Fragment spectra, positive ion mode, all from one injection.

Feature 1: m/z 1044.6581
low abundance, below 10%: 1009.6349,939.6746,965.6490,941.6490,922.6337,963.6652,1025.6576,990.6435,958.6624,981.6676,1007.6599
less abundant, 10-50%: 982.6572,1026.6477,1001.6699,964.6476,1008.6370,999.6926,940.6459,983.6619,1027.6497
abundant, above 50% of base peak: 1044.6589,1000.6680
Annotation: [M+H]+ of C53H93N3O17; a weak lead is Neocopiamycin A, CC(CCCC=CCCCNC(=N)N)CC(C)C1OC(=O)C=CC(C)C(O)CC(O)C(C)C(O)CCC(C)C(O)CC2(O)OC(CC(OC(=O)CC(=O)O)CC(O)CC(O)C(C)C(O)C=CC1C)CC(O)C2O or something close to it. Likely class: Macrolides and analogues. Confidence 0.53. tR 6.1 min.
Peaks:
  m/z 1044.6589 precursor
  m/z 1026.6477 C53H92N3O16+ (loss of H2O)
  m/z 1008.6370 C53H90N3O15+ (loss of 2 H2O)
  m/z 1000.6680 C52H94N3O15+ (loss of CO2)
  m/z 982.6572 C52H92N3O14+ (loss of CH2O3)
  m/z 964.6476 C52H90N3O13+ (loss of CH4O4)
  m/z 940.6459 C50H90N3O13+
Possible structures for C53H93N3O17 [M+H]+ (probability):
  Neocopiamycin A, CC(CCCC=CCCCNC(=N)N)CC(C)C1OC(=O)C=CC(C)C(O)CC(O)C(C)C(O)CCC(C)C(O)CC2(O)OC(CC(OC(=O)CC(=O)O)CC(O)CC(O)C(C)C(O)C=CC1C)CC(O)C2O: 0.45
  CNC(=N)NCCCC=CCCCC(C)CC(C)C1CC=CC(O)C(C)C(O)CC(O)CC(OC(=O)CC(=O)O)CC2CC(O)C(O)C(O)(CC(O)C(C)CCC(O)C(C)C(O)CC(O)C(C)C=CC(=O)O1)O2 (in silico): 0.03
  something else: 0.52

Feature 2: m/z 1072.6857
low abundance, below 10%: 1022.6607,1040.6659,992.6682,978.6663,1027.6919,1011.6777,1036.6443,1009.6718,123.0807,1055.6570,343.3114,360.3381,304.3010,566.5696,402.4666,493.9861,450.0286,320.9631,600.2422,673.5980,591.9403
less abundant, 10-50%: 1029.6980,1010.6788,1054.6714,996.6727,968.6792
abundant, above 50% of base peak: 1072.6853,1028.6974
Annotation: C55H98N3O17+; most likely C55H97N3O17 as [M+H]+. No structure assigned. This scan alone may not settle the call. Confidence 0.82. tR 6.0 min.
Peaks:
  m/z 1072.6853 precursor
  m/z 1040.6659 C54H94N3O16+ (loss of CH4O)
  m/z 1028.6974 C54H98N3O15+ (loss of CO2)
  m/z 1011.6777 C54H95N2O15+ (loss of CH3NO2)
  m/z 996.6727 C53H94N3O14+ (loss of C2H4O3)
  m/z 978.6663 C53H92N3O13+ (loss of C2H6O4)
  m/z 968.6792 C52H94N3O13+
  m/z 123.0807 C8H11O+

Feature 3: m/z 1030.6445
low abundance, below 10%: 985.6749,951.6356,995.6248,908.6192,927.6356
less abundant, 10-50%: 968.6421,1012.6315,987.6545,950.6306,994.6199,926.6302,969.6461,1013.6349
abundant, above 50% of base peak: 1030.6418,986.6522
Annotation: Mass differences fit H2O to 1012.6315, 2 H2O to 994.6199, CO2 to 986.6522. tR 6.0 min.

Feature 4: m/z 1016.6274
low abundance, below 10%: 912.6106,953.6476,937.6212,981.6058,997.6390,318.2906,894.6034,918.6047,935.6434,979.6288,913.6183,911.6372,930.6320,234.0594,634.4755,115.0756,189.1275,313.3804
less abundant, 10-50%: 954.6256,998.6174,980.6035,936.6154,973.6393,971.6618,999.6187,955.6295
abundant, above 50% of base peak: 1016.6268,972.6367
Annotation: C51H90N3O17+; most likely C51H89N3O17 as [M+H]+. No structure assigned. Likely class: Macrolides and analogues. Confidence 0.79. tR 6.0 min.
Peaks:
  m/z 1016.6268 precursor
  m/z 998.6174 C51H88N3O16+ (loss of H2O)
  m/z 980.6035 C51H86N3O15+ (loss of 2 H2O)
  m/z 972.6367 C50H90N3O15+ (loss of CO2)
  m/z 954.6256 C50H88N3O14+ (loss of CH2O3)
  m/z 936.6154 C50H86N3O13+ (loss of CH4O4)
  m/z 918.6047 C50H84N3O12+ (loss of CH6O5)
  m/z 894.6034 C48H84N3O12+
  m/z 318.2906 C20H36N3+

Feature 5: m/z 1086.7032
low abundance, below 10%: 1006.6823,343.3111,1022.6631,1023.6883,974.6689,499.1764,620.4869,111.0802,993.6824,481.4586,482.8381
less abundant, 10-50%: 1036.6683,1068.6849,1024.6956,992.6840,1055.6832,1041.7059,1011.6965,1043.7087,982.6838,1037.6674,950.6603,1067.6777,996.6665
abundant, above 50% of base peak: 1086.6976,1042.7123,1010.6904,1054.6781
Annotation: Mass differences fit CH4O to 1054.6781, CO2 to 1042.7123. tR 6.0 min.

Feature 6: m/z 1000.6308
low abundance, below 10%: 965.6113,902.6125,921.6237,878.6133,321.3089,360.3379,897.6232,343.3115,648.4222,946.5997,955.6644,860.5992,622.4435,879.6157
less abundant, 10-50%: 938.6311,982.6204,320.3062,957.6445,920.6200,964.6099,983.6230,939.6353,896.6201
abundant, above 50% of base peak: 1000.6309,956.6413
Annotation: Mass differences fit H2O to 982.6204, 2 H2O to 964.6099, CO2 to 956.6413. tR 6.0 min.

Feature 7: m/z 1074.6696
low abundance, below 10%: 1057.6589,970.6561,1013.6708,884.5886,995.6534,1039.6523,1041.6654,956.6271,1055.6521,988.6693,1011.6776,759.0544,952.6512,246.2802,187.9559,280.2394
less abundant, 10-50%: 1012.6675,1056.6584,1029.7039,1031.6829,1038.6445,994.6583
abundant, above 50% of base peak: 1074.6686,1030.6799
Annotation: Best ion formula, uncertain: C54H96N3O18+. Confidence 0.61. tR 6.0 min.
Peaks:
  m/z 1074.6686 precursor
  m/z 1056.6584 C54H94N3O17+ (loss of H2O)
  m/z 1038.6445 C54H92N3O16+ (loss of 2 H2O)
  m/z 1030.6799 C53H96N3O16+ (loss of CO2)
  m/z 1012.6675 C53H94N3O15+ (loss of CH2O3)
  m/z 994.6583 C53H92N3O14+ (loss of CH4O4)
  m/z 970.6561 C51H92N3O14+

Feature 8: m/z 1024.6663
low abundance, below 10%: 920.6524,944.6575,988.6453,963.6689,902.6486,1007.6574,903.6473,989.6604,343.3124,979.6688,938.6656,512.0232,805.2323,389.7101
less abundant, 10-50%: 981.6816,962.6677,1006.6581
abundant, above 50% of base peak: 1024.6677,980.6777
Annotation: C54H94N3O15+; most likely C54H93N3O15 as [M+H]+. No structure assigned. Confidence 0.71. tR 6.1 min.
Peaks:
  m/z 1024.6677 precursor
  m/z 1006.6581 C54H92N3O14+ (loss of H2O)
  m/z 988.6453 C54H90N3O13+ (loss of 2 H2O)
  m/z 980.6777 C53H94N3O13+ (loss of CO2)
  m/z 962.6677 C53H92N3O12+ (loss of CH2O3)
  m/z 944.6575 C53H90N3O11+ (loss of CH4O4)

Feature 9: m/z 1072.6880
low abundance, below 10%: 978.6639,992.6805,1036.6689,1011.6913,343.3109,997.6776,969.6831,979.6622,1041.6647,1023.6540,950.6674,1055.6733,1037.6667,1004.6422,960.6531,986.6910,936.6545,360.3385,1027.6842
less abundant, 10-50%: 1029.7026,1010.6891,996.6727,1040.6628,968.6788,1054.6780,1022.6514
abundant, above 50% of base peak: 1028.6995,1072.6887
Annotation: C55H98N3O17+; most likely C55H97N3O17 as [M+H]+. No structure assigned. Confidence 0.86. tR 6.0 min.
Peaks:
  m/z 1072.6887 precursor
  m/z 1054.6780 C55H96N3O16+ (loss of H2O)
  m/z 1040.6628 C54H94N3O16+ (loss of CH4O)
  m/z 1036.6689 C55H94N3O15+ (loss of 2 H2O)
  m/z 1028.6995 C54H98N3O15+ (loss of CO2)
  m/z 1022.6514 C54H92N3O15+ (loss of CH6O2)
  m/z 1010.6891 C54H96N3O14+ (loss of CH2O3)
  m/z 996.6727 C53H94N3O14+ (loss of C2H4O3)
  m/z 992.6805 C54H94N3O13+ (loss of CH4O4)
  m/z 978.6639 C53H92N3O13+ (loss of C2H6O4)
  m/z 968.6788 C52H94N3O13+
  m/z 343.3109 C23H39N2+

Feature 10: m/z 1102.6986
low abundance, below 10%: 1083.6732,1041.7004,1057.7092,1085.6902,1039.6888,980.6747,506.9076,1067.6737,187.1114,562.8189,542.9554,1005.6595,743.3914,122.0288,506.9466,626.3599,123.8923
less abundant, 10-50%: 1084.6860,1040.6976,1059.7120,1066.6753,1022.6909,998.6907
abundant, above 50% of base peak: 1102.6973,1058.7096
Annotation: C56H100N3O18+; most likely C56H99N3O18 as [M+H]+. No structure assigned. Confidence 0.71. tR 6.0 min.
Peaks:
  m/z 1102.6973 precursor
  m/z 1084.6860 C56H98N3O17+ (loss of H2O)
  m/z 1066.6753 C56H96N3O16+ (loss of 2 H2O)
  m/z 1058.7096 C55H100N3O16+ (loss of CO2)
  m/z 1040.6976 C55H98N3O15+ (loss of CH2O3)
  m/z 1022.6909 C55H96N3O14+ (loss of CH4O4)
  m/z 1005.6595 C55H93N2O14+ (loss of CH7NO4)
  m/z 998.6907 C53H96N3O14+
  m/z 980.6747 C53H94N3O13+
  m/z 187.1114 C13H15O+

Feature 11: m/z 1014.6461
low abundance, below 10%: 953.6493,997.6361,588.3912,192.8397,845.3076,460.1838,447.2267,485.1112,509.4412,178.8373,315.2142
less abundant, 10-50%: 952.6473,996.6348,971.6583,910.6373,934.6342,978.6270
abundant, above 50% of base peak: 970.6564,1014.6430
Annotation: Mass differences fit H2O to 996.6348, 2 H2O to 978.6270, CO2 to 970.6564. tR 6.0 min.

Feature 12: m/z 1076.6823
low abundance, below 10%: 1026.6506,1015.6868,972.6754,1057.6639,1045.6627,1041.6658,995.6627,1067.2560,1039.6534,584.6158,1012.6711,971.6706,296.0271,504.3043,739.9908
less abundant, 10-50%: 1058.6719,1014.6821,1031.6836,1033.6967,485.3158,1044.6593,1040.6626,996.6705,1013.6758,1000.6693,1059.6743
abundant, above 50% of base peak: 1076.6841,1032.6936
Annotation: Best ion formula, uncertain: C54H98N3O18+. Confidence 0.61. tR 6.0 min.
Peaks:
  m/z 1076.6841 precursor
  m/z 1058.6719 C54H96N3O17+ (loss of H2O)
  m/z 1044.6593 C53H94N3O17+ (loss of CH4O)
  m/z 1040.6626 C54H94N3O16+ (loss of 2 H2O)
  m/z 1032.6936 C53H98N3O16+ (loss of CO2)
  m/z 1031.6836 C53H97N3O16+•
  m/z 1026.6506 C53H92N3O16+ (loss of CH6O2)
  m/z 1014.6821 C53H96N3O15+ (loss of CH2O3)
  m/z 1012.6711 C53H94N3O15+ (loss of CH2O2 + H2O)
  m/z 1000.6693 C52H94N3O15+ (loss of C2H4O3)
  m/z 996.6705 C53H94N3O14+ (loss of CH4O4)
  m/z 995.6627 C50H95N2O17+ (loss of C4H3NO)
  m/z 972.6754 C51H94N3O14+
  m/z 485.3158 C32H41N2O2+

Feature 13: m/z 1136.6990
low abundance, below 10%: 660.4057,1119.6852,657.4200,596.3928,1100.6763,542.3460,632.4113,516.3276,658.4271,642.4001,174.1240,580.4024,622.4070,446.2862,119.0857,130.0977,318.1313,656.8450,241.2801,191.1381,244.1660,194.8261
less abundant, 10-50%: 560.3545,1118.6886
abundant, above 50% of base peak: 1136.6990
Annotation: Mass differences fit H2O to 1118.6886, 2 H2O to 1100.6763. Fragments with one fitting formula: 119.0857 C9H11+. tR 6.0 min.

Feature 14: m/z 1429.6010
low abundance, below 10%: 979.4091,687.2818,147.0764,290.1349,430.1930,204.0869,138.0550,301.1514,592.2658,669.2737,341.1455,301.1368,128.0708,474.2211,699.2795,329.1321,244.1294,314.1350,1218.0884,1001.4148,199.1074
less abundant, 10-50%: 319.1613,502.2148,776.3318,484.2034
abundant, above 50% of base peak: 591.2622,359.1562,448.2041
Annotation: Fragments with one fitting formula: 147.0764 C5H11N2O3+, 138.0550 C7H8NO2+. tR 6.0 min.

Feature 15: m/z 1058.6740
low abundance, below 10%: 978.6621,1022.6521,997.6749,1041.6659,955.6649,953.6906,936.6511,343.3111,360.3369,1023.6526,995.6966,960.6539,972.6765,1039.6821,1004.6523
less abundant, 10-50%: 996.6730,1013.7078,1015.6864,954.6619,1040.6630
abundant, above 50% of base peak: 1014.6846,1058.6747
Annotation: [M+H]+ of C54H95N3O17; probably Niphithricin A, Copiamycin, CNC(=N)NCCCC=CCCCC(C)CC(C)C1OC(=O)C=CC(C)C(O)CC(O)C(C)C(O)CCC(C)C(O)CC2(O)OC(CC(OC(=O)CC(=O)O)CC(O)CC(O)C(C)C(O)C=CC1C)CC(O)C2O or a near isomer. Likely class: Macrolides and analogues. Confidence 0.76. tR 6.0 min.
Peaks:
  m/z 1058.6747 precursor
  m/z 1040.6630 C54H94N3O16+ (loss of H2O)
  m/z 1022.6521 C54H92N3O15+ (loss of 2 H2O)
  m/z 1014.6846 C53H96N3O15+ (loss of CO2)
  m/z 996.6730 C53H94N3O14+ (loss of CH2O3)
  m/z 978.6621 C53H92N3O13+ (loss of CH4O4)
  m/z 954.6619 C51H92N3O13+
  m/z 936.6511 C51H90N3O12+
Possible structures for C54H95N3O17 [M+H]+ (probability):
  Niphithricin A, Copiamycin, CNC(=N)NCCCC=CCCCC(C)CC(C)C1OC(=O)C=CC(C)C(O)CC(O)C(C)C(O)CCC(C)C(O)CC2(O)OC(CC(OC(=O)CC(=O)O)CC(O)CC(O)C(C)C(O)C=CC1C)CC(O)C2O: 0.36
  something else: 0.64

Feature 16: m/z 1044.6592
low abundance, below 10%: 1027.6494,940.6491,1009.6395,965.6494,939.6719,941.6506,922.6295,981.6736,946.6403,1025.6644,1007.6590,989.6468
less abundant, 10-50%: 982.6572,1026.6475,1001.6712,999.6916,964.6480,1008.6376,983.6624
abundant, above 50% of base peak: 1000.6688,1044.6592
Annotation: [M+H]+ of C53H93N3O17; a weak lead is Neocopiamycin A, CC(CCCC=CCCCNC(=N)N)CC(C)C1OC(=O)C=CC(C)C(O)CC(O)C(C)C(O)CCC(C)C(O)CC2(O)OC(CC(OC(=O)CC(=O)O)CC(O)CC(O)C(C)C(O)C=CC1C)CC(O)C2O or something close to it. Likely class: Macrolides and analogues. Confidence 0.53. tR 6.0 min.
Peaks:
  m/z 1044.6592 precursor
  m/z 1026.6475 C53H92N3O16+ (loss of H2O)
  m/z 1008.6376 C53H90N3O15+ (loss of 2 H2O)
  m/z 1000.6688 C52H94N3O15+ (loss of CO2)
  m/z 982.6572 C52H92N3O14+ (loss of CH2O3)
  m/z 964.6480 C52H90N3O13+ (loss of CH4O4)
  m/z 940.6491 C50H90N3O13+
Possible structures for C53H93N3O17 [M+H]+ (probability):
  Neocopiamycin A, CC(CCCC=CCCCNC(=N)N)CC(C)C1OC(=O)C=CC(C)C(O)CC(O)C(C)C(O)CCC(C)C(O)CC2(O)OC(CC(OC(=O)CC(=O)O)CC(O)CC(O)C(C)C(O)C=CC1C)CC(O)C2O: 0.45
  CNC(=N)NCCCC=CCCCC(C)CC(C)C1CC=CC(O)C(C)C(O)CC(O)CC(OC(=O)CC(=O)O)CC2CC(O)C(O)C(O)(CC(O)C(C)CCC(O)C(C)C(O)CC(O)C(C)C=CC(=O)O1)O2 (in silico): 0.03
  something else: 0.52

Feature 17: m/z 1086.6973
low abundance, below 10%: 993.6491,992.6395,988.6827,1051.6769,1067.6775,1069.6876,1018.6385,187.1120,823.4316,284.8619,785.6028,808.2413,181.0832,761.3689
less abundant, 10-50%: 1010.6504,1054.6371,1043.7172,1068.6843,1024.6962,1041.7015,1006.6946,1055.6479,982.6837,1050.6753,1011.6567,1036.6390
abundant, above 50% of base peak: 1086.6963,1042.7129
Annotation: Mass differences fit H2O to 1068.6843, 2 H2O to 1050.6753. tR 6.1 min.

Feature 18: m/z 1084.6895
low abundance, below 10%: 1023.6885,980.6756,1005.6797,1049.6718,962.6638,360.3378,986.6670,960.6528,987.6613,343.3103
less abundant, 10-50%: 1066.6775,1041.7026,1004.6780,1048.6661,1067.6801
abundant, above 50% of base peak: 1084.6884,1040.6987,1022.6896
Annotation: Best ion formula, uncertain: C56H98N3O17+. Another ion of the same compound would help confirm this. Confidence 0.51. tR 6.1 min.
Peaks:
  m/z 1084.6884 precursor
  m/z 1066.6775 C56H96N3O16+ (loss of H2O)
  m/z 1048.6661 C56H94N3O15+ (loss of 2 H2O)
  m/z 1040.6987 C55H98N3O15+ (loss of CO2)
  m/z 1022.6896 C55H96N3O14+ (loss of CH2O3)
  m/z 1004.6780 C55H94N3O13+ (loss of CH4O4)
  m/z 980.6756 C53H94N3O13+
  m/z 962.6638 C53H92N3O12+

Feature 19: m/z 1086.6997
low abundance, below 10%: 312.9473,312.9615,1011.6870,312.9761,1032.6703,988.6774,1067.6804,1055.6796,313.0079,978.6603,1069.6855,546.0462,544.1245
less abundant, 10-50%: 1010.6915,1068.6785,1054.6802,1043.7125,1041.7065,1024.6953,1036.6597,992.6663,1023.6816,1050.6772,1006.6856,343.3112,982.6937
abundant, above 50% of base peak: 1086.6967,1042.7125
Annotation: Mass differences fit 2 H2O to 1050.6772, CO2 to 1042.7125. tR 6.0 min.

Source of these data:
Source: Streptomyces sp.
Mass spectrometer: Q Exactive
Run details: time: 14 days; method: C18 reversed phase, positive mode DDA, Q Exactive; extract: methanol; medium: ISP-2 agar; material: culture extract
Title: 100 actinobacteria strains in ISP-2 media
